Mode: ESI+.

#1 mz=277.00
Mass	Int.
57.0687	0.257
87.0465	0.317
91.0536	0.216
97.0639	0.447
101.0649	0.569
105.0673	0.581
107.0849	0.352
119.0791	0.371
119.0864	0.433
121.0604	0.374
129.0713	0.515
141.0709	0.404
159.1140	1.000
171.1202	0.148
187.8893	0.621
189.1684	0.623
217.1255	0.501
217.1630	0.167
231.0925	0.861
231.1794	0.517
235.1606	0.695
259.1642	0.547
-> Not annotated. RT 786 s.

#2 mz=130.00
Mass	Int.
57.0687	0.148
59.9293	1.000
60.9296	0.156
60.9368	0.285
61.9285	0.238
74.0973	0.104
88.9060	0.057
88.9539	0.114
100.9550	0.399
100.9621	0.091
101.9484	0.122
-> Reads as inorganic or metal-containing ion. RT 786 s.

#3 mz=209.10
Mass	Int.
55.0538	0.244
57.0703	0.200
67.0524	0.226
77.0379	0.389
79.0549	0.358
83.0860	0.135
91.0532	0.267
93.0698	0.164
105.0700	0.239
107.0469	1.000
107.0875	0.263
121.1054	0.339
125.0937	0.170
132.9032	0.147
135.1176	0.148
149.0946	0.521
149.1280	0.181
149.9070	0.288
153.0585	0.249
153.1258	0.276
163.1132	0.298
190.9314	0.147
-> Reads as inorganic or metal-containing ion. This scan alone may not settle the call. RT 786 s.

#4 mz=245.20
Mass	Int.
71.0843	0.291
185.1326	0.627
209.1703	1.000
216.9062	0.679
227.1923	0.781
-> Reads as inorganic or metal-containing ion. This scan alone may not settle the call. RT 786 s.

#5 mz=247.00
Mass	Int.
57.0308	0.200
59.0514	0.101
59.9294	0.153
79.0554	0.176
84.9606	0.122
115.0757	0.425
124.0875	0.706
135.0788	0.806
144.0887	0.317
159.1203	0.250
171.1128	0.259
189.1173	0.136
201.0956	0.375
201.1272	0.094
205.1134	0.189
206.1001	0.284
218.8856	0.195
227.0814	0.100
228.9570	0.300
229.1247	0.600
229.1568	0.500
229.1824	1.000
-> Unknown. RT 786 s.

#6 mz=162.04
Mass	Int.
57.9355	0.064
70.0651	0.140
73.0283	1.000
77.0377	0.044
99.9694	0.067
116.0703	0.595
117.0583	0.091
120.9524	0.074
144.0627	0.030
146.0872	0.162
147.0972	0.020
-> Not annotated. RT 787 s.

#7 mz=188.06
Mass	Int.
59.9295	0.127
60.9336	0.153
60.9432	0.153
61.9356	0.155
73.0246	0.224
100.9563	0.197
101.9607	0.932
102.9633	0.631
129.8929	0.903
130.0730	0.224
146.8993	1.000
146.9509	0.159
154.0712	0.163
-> Reads as inorganic or metal-containing ion. RT 787 s.

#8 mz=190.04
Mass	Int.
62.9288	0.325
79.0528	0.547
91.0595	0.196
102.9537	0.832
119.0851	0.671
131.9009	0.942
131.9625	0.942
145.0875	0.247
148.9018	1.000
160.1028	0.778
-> Reads as inorganic or metal-containing ion. This scan alone may not settle the call. RT 787 s.

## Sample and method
Organism: Mus musculus
MS platform: ABI Sciex 5600 TripleTOF
Study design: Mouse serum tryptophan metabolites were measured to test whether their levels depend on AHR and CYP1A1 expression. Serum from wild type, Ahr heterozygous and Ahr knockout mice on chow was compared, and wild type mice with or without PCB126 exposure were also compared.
Treatment: PCB126
Material: serum
Genotype: wild type
Sample: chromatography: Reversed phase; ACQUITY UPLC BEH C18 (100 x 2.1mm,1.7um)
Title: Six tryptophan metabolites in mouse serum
